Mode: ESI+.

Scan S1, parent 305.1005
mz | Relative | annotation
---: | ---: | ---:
181.0495 | 1.000 | C9H9O4+
139.0390 | 0.842 | C7H7O3+
137.0598 | 0.695 | C8H9O2+
264.8720 | 0.217 | 
253.8804 | 0.206 | 
226.8934 | 0.195 | 
147.0441 | 0.162 | C9H7O2+
179.0702 | 0.161 | C10H11O3+
155.0339 | 0.146 | C7H7O4+
208.8829 | 0.144 | 
234.9892 | 0.111 | 
282.8823 | 0.106 | 
182.0556 | 0.095 | 
254.8875 | 0.086 | 
Identity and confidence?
Likely formula C16H16O6 ([M+H]+, ion C16H17O6+). tR 2.0 min.

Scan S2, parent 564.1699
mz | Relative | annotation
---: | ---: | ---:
303.0853 | 1.000 | C16H15O6+
151.0389 | 0.226 | C8H7O3+
304.0893 | 0.190 | 
123.0440 | 0.090 | C7H7O2+
163.0411 | 0.068 | 
303.0540 | 0.052 | C8H15O12+
193.0522 | 0.049 | 
139.0407 | 0.048 | 
280.0854 | 0.047 | 
181.0516 | 0.044 | 
147.0457 | 0.040 | 
285.0793 | 0.038 | 
165.0566 | 0.033 | 
130.0511 | 0.031 | 
Annotation?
Best ion formula, uncertain: C26H30NO13+. tR 1.9 min.

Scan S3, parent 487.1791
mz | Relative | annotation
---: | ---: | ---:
209.0790 | 1.000 | C11H13O4+
301.0718 | 0.888 | 
127.0389 | 0.253 | C6H7O3+
441.1206 | 0.174 | 
181.0859 | 0.156 | C10H13O3+
302.0747 | 0.154 | 
85.0284 | 0.152 | C4H5O2+
145.0495 | 0.149 | C6H9O4+
289.1062 | 0.127 | C16H17O5+
321.0775 | 0.125 | 
210.0825 | 0.107 | 
247.0970 | 0.102 | C14H15O4+
103.0389 | 0.101 | C4H7O3+
234.9895 | 0.092 | 
What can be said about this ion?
Ion formula C22H31O12+; adduct and structure open. This scan alone may not settle the call. tR 1.9 min.

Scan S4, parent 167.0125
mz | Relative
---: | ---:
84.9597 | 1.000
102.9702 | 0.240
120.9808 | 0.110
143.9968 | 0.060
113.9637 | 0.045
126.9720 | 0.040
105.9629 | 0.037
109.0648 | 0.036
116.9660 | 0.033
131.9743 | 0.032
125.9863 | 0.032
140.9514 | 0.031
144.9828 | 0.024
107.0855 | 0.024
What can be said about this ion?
Likely inorganic or metal-containing ion. tR 2.0 min.

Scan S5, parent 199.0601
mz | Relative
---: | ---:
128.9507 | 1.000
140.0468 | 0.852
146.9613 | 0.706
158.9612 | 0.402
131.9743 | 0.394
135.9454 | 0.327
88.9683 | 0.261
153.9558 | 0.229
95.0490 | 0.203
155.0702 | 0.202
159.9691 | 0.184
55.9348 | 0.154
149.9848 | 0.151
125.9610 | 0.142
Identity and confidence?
Likely formula C9H10O5 ([M+H]+, ion C9H11O5+). Some main peaks are unassigned, so the spectrum may be mixed. tR 2.0 min.

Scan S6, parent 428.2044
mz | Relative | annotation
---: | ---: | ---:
184.0733 | 1.000 | C5H15NO4P+
104.1069 | 0.942 | C5H14NO+
86.0964 | 0.203 | C5H12N+
181.0494 | 0.087 | C9H9O4+
185.0772 | 0.075 | 
60.0816 | 0.061 | C3H10N+
125.0014 | 0.057 | 
410.2020 | 0.056 | 
105.1112 | 0.040 | 
125.0972 | 0.022 | 
Identity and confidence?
Probably LPC 9:1;O2, C17H34NO9P, as [M+H]+. tR 2.1 min.

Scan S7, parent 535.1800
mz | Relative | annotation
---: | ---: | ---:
535.1769 | 1.000 | C24H32NaO12+ (precursor)
279.0906 | 0.459 | 
249.1125 | 0.345 | C14H17O4+
349.1338 | 0.237 | C11H25O12+
299.0651 | 0.086 | 
204.0457 | 0.082 | 
167.0712 | 0.080 | C9H11O3+
167.0582 | 0.066 | 
250.1193 | 0.064 | 
85.0287 | 0.062 | C4H5O2+
429.2731 | 0.052 | 
350.1331 | 0.051 | 
358.8740 | 0.051 | 
179.8530 | 0.040 | 
Annotation?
Best ion formula, uncertain: C24H32NaO12+. This ion alone may not settle the call. tR 1.9 min.

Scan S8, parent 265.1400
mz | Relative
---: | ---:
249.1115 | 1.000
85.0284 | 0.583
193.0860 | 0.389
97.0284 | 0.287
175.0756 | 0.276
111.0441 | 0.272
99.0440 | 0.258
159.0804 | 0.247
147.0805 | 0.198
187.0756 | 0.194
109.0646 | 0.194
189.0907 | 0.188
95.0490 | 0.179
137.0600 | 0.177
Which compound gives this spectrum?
Small ions: 85.0284 C4H5O2+. tR 2.0 min.

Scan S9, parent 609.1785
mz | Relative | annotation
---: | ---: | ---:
609.1773 | 1.000 | C26H34NaO15+ (precursor)
205.0471 | 0.641 | C9H10NaO4+
267.0827 | 0.363 | 
181.0498 | 0.157 | C9H9O4+
355.0766 | 0.139 | C17H16NaO7+
91.0580 | 0.118 | 
239.0990 | 0.101 | 
299.0636 | 0.080 | C9H15O11+
167.0569 | 0.078 | 
73.0472 | 0.076 | 
285.0117 | 0.049 | 
365.0891 | 0.046 | 
206.0531 | 0.037 | 
356.0753 | 0.036 | 
Best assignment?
Likely formula C26H34O15 ([M+Na]+, ion C26H34NaO15+). This scan alone may not settle the call. tR 2.0 min.

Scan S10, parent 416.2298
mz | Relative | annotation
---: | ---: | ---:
202.1075 | 1.000 | C9H16NO4+
416.2277 | 0.531 | C20H34NO8+ (precursor)
216.1228 | 0.471 | C10H18NO4+
123.1168 | 0.380 | C9H15+
249.1112 | 0.229 | 
145.0495 | 0.194 | C6H9O4+
233.1171 | 0.172 | 
251.1270 | 0.144 | C14H19O4+
159.0654 | 0.140 | C7H11O4+
81.0700 | 0.114 | C6H9+
203.1107 | 0.103 | 
181.0496 | 0.090 | C9H9O4+
115.0390 | 0.089 | C5H7O3+
248.9043 | 0.086 | 
Annotation?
Likely formula C20H33NO8 ([M+H]+, ion C20H34NO8+). This scan alone may not settle the call. tR 2.0 min.

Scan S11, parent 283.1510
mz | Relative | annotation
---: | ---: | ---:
283.1506 | 1.000 | C13H24NaO5+ (precursor)
265.1405 | 0.179 | C13H22NaO4+ (H2O lost)
99.0440 | 0.040 | C5H7O2+
266.1439 | 0.032 | 
197.0809 | 0.027 | 
151.0389 | 0.022 | 
125.0597 | 0.020 | C7H9O2+
267.1220 | 0.015 | C12H20NaO5+ (CH4 lost)
207.1015 | 0.013 | 
95.0489 | 0.012 | C6H7O+
123.0804 | 0.012 | 
247.1357 | 0.011 | 
265.1139 | 0.011 | 
109.0659 | 0.011 | C7H9O+
Annotation?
Likely formula C13H24O5 ([M+Na]+, ion C13H24NaO5+). tR 2.0 min.

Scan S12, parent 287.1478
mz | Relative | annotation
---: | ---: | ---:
167.0701 | 1.000 | C9H11O3+
163.0752 | 0.509 | 
195.1016 | 0.374 | C11H15O3+ (C3H8O3 lost)
213.1120 | 0.316 | C11H17O4+ (C3H6O2 lost)
107.0491 | 0.310 | C7H7O+
135.0804 | 0.163 | C9H11O+
226.8933 | 0.151 | 
168.0735 | 0.118 | 
208.8829 | 0.110 | 
264.8719 | 0.097 | 
164.0787 | 0.070 | 
211.0961 | 0.068 | C11H15O4+ (C3H8O2 lost)
193.0858 | 0.065 | C11H13O3+ (C3H10O3 lost)
196.1052 | 0.059 | 
Best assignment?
Likely formula C14H22O6 ([M+H]+, ion C14H23O6+). tR 1.9 min.
Possible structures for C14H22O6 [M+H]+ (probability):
COc1cc(CCCO)cc(OC)c1OC(CO)CO 0.14
other 0.86

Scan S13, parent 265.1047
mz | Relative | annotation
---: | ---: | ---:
167.1065 | 1.000 | C10H15O2+ (C2H3NaO3 lost)
185.1172 | 0.854 | C10H17O3+ (C2HNaO2 lost)
231.1220 | 0.806 | 
213.1120 | 0.640 | C11H17O4+ (CHNaO lost)
121.1011 | 0.623 | C9H13+
149.0960 | 0.432 | C10H13O+
195.1016 | 0.419 | C11H15O3+ (CH3NaO2 lost)
265.1086 | 0.411 | 
175.0966 | 0.247 | C8H15O4+ (C4H3NaO lost)
139.1118 | 0.221 | C9H15O+
203.1306 | 0.217 | 
177.0908 | 0.169 | C11H13O2+ (CH5NaO3 lost)
83.0855 | 0.166 | C6H11+
131.0872 | 0.164 | 
Best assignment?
Best ion formula, uncertain: C12H18NaO5+. This ion alone may not settle the call. tR 2.1 min.

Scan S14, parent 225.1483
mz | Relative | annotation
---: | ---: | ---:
167.0702 | 1.000 | C9H11O3+ (C4H10 lost)
123.0804 | 0.583 | 
107.0855 | 0.409 | C8H11+
149.0961 | 0.383 | C10H13O+ (C3H8O2 lost)
121.1012 | 0.372 | C9H13+
113.9637 | 0.369 | 
177.0546 | 0.359 | 
137.0962 | 0.349 | C9H13O+ (C4H8O2 lost)
207.1379 | 0.315 | C13H19O2+ (H2O lost)
99.0440 | 0.312 | C5H7O2+
119.0855 | 0.302 | C9H11+
161.9694 | 0.278 | 
109.0648 | 0.240 | C7H9O+
161.1322 | 0.239 | C12H17+ (CH2O2 + H2O lost)
Which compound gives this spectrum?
Likely formula C13H20O3 ([M+H]+, ion C13H21O3+). tR 2.0 min.

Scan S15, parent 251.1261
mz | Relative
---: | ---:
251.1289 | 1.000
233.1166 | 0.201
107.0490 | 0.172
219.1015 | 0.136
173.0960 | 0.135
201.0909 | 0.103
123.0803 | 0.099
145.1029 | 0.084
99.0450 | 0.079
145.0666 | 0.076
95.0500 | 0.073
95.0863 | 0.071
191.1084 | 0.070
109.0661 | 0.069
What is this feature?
Neutral losses: H2O to 233.1166, CH4O to 219.1015. Small ions: 109.0661 C7H9O+, 95.0863 C7H11+. tR 2.1 min.

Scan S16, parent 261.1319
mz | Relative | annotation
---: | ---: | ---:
123.0804 | 1.000 | 
243.1223 | 0.471 | C12H19O5+ (H2O lost)
151.0753 | 0.441 | C9H11O2+
95.0854 | 0.400 | C7H11+
141.0910 | 0.252 | C8H13O2+
187.0964 | 0.233 | C9H15O4+ (C3H6O2 lost)
81.0699 | 0.210 | C6H9+
169.0859 | 0.177 | C9H13O3+ (C3H8O3 lost)
174.9689 | 0.170 | 
227.1277 | 0.123 | 
105.0698 | 0.112 | C8H9+
124.0838 | 0.109 | 
207.1379 | 0.105 | 
244.1257 | 0.099 | 
Identity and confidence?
Best ion formula, uncertain: C12H21O6+. This ion alone may not settle the call. tR 1.9 min.

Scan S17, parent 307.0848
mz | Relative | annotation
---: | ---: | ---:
307.0847 | 1.000 | C13H15N4O3S+ (precursor)
204.0437 | 0.393 | C6H10N3O3S+
124.0870 | 0.335 | C6H10N3+
184.0063 | 0.239 | C7H6NO3S+
241.1080 | 0.129 | C13H13N4O+ (H2O2S lost)
136.0394 | 0.114 | C7H6NO2+
123.0791 | 0.111 | 
148.0505 | 0.092 | C7H6N3O+
120.0444 | 0.077 | C7H6NO+
93.0334 | 0.048 | C6H5O+
65.0388 | 0.040 | C5H5+
138.0550 | 0.037 | C7H8NO2+
155.0338 | 0.037 | 
205.0468 | 0.032 | 
What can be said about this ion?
[M+H]+ of C13H14N4O3S, probably Cc1cc(C)nc(NS(=O)(=O)c2ccc(NC=O)cc2)n1. Class: Benzene and substituted derivatives. tR 1.9 min.
Possible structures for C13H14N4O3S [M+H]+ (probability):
Cc1cc(C)nc(NS(=O)(=O)c2ccc(NC=O)cc2)n1 0.73
other 0.27

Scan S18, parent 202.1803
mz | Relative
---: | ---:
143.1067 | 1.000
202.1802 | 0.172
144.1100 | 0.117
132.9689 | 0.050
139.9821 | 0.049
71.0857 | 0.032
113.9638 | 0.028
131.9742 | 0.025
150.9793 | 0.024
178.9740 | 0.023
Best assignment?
Tentative formulas, best first: C11H24NO2+ (44% of fragment height). Neutral losses: C3H9N to 143.1067. tR 2.1 min.

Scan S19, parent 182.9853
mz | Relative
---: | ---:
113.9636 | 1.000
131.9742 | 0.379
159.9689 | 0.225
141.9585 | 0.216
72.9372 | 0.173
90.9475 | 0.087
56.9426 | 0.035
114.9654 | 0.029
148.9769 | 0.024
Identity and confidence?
Likely inorganic or metal-containing ion. tR 2.0 min.

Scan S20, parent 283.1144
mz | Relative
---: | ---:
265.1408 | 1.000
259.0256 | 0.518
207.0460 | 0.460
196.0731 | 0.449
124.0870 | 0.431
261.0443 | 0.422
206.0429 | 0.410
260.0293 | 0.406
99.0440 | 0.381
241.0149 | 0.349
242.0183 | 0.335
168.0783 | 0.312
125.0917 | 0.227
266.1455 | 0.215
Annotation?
No annotation. tR 1.9 min.

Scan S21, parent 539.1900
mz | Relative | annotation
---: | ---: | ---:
539.1884 | 1.000 | C27H32NaO10+ (precursor)
175.0365 | 0.482 | C8H8NaO3+
181.0496 | 0.285 | C9H9O4+
151.0393 | 0.122 | C8H7O3+
167.0725 | 0.081 | 
234.0903 | 0.059 | 
176.0424 | 0.048 | 
85.0291 | 0.047 | C4H5O2+
137.0613 | 0.047 | 
347.1543 | 0.046 | 
329.0882 | 0.046 | C14H17O9+
175.0774 | 0.026 | 
181.0870 | 0.024 | C10H13O3+
97.0291 | 0.023 | C5H5O2+
Annotation?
Tentatively COc1cc(C(O)C(CO)Oc2ccc(C(O)C(CO)c3ccc(O)c(OC)c3)cc2OC)ccc1O or a related isomer (C27H32O10, [M+Na]+). This ion alone may not settle the call. tR 2.1 min.

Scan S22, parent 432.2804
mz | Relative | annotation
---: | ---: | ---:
89.0596 | 1.000 | C4H9O2+
133.0860 | 0.608 | C6H13O3+
115.0390 | 0.306 | C5H7O3+
133.0497 | 0.226 | C5H9O4+
97.0283 | 0.187 | C5H5O2+
177.1121 | 0.185 | C8H17O4+
85.0284 | 0.151 | C4H5O2+
87.0440 | 0.150 | C4H7O2+
145.0495 | 0.116 | C6H9O4+
415.2528 | 0.111 | C18H39O10+ (NH3 lost)
303.0853 | 0.102 | 
69.0337 | 0.080 | C4H5O+
151.0389 | 0.068 | C8H7O3+
127.0389 | 0.068 | C6H7O3+
What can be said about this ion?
[M+NH4]+ of C18H38O10; best candidate, uncertain: Nonaethylene glycol, OCCOCCOCCOCCOCCOCCOCCOCCOCCO. Class: Organooxygen compounds. tR 2.1 min.
Possible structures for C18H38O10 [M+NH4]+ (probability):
Nonaethylene glycol, OCCOCCOCCOCCOCCOCCOCCOCCOCCO 0.69
other 0.31

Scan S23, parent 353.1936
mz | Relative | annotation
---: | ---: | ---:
353.1933 | 1.000 | C17H30NaO6+ (precursor)
181.0495 | 0.074 | C9H9O4+
313.8448 | 0.030 | 
167.0701 | 0.025 | C9H11O3+
331.8634 | 0.021 | 
99.0450 | 0.018 | C5H7O2+
85.0292 | 0.016 | C4H5O2+
123.0445 | 0.014 | C7H7O2+
97.0289 | 0.014 | C5H5O2+
308.9036 | 0.013 | 
95.0494 | 0.010 | C6H7O+
209.1196 | 0.008 | 
335.1500 | 0.008 | 
335.1854 | 0.007 | C17H28NaO5+ (H2O lost)
Annotation?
Likely formula C17H30O6 ([M+Na]+, ion C17H30NaO6+). This scan alone may not settle the call. tR 2.1 min.

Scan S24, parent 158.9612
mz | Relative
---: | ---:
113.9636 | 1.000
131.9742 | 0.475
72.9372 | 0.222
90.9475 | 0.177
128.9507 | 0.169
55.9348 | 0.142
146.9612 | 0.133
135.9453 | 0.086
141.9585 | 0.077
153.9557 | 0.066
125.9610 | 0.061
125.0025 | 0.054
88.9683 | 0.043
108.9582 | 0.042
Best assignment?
Likely inorganic or metal-containing ion. tR 2.0 min.

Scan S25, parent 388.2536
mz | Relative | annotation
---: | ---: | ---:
89.0597 | 1.000 | C4H9O2+
133.0860 | 0.613 | C6H13O3+
371.2271 | 0.219 | C16H35O9+ (NH3 lost)
137.0962 | 0.197 | C9H13O+
177.1121 | 0.181 | C8H17O4+
209.1535 | 0.108 | C13H21O2+
149.0963 | 0.100 | C10H13O+
107.0856 | 0.083 | C8H11+
191.1431 | 0.061 | C13H19O+
125.0962 | 0.053 | 
95.0855 | 0.050 | C7H11+
90.0629 | 0.048 | 
207.1407 | 0.047 | 
138.1013 | 0.047 | 
Identity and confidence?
[M+NH4]+ of C16H34O9, probably Octaethylene glycol, OCCOCCOCCOCCOCCOCCOCCOCCO. Class: Organooxygen compounds. This scan alone may not settle the call. tR 2.0 min.
Possible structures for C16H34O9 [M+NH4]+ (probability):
Octaethylene glycol, OCCOCCOCCOCCOCCOCCOCCOCCO 0.85
other 0.15

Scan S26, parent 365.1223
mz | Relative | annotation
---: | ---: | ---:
167.0338 | 1.000 | C8H7O4+
207.0652 | 0.955 | C11H11O4+
179.0703 | 0.247 | C10H11O3+
153.0546 | 0.179 | C8H9O3+
208.0684 | 0.154 | 
319.1175 | 0.145 | C17H19O6+ (CH2O2 lost)
167.0702 | 0.119 | C9H11O3+
168.0372 | 0.107 | 
181.0495 | 0.098 | C9H9O4+
193.0494 | 0.084 | C10H9O4+
287.0920 | 0.080 | C16H15O5+ (C2H6O3 lost)
259.0996 | 0.072 | 
165.0568 | 0.064 | 
347.1192 | 0.064 | 
Annotation?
Best ion formula, uncertain: C18H21O8+. tR 2.0 min.

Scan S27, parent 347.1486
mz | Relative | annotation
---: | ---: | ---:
181.0496 | 1.000 | C9H9O4+
175.0754 | 0.501 | C11H11O2+
167.0703 | 0.357 | C9H11O3+
181.0884 | 0.334 | 
137.0598 | 0.269 | C8H9O2+
147.0441 | 0.266 | C9H7O2+
149.0599 | 0.147 | C9H9O2+
121.0648 | 0.118 | C8H9O+
182.0531 | 0.109 | 
107.0492 | 0.097 | C7H7O+
179.0701 | 0.094 | C10H11O3+
301.1053 | 0.093 | C17H17O5+ (C2H6O lost)
157.0644 | 0.081 | C11H9O+
234.9896 | 0.081 | 
What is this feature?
Likely formula C19H22O6 ([M+H]+, ion C19H23O6+). tR 2.0 min.

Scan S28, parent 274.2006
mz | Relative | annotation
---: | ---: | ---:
215.1276 | 1.000 | C11H19O4+ (C3H9N lost)
274.2006 | 0.386 | C14H28NO4+ (precursor)
216.1311 | 0.145 | 
241.1434 | 0.117 | 
223.1326 | 0.111 | 
125.0961 | 0.058 | 
141.0546 | 0.056 | C7H9O3+
239.1275 | 0.055 | 
99.0440 | 0.054 | C5H7O2+
205.1224 | 0.053 | 
95.0490 | 0.052 | C6H7O+
97.1011 | 0.044 | C7H13+
221.1168 | 0.042 | 
229.9268 | 0.039 | 
Identity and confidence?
Likely formula C14H28NO4 ([M]+, ion C14H28NO4+). tR 2.1 min.
Possible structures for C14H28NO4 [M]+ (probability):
2-(8-carboxyoctanoyloxy)ethyl-trimethylazanium, C[N+](C)(C)CCOC(=O)CCCCCCCC(=O)O (in silico) 0.11
other 0.89

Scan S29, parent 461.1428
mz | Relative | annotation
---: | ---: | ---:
461.1419 | 1.000 | C21H26NaO10+ (precursor)
205.0471 | 0.485 | C9H10NaO4+
167.0704 | 0.170 | C9H11O3+
431.1327 | 0.136 | C20H24NaO9+ (CH2O lost)
234.9933 | 0.114 | 
177.0568 | 0.102 | 
234.0531 | 0.099 | 
127.0407 | 0.098 | 
203.0343 | 0.078 | C11H7O4+
181.0521 | 0.074 | 
151.0772 | 0.074 | 
413.0593 | 0.065 | 
209.0837 | 0.059 | 
206.0529 | 0.057 | 
Which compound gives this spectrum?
Likely formula C21H26O10 ([M+Na]+, ion C21H26NaO10+). This scan alone may not settle the call. tR 1.9 min.
Possible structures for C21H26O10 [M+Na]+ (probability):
COc1cc(C(O)C(CO)Oc2c(OC)cc(C(=O)C(O)CO)cc2OC)ccc1O (in silico) 0.13
other 0.87

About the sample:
Source: Homo sapiens
MS platform: Q Exactive
Preparation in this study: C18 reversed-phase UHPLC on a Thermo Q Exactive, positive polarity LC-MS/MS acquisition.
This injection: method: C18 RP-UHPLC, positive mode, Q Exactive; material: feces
Study: ONR HumanStudy
Keywords: Sleep
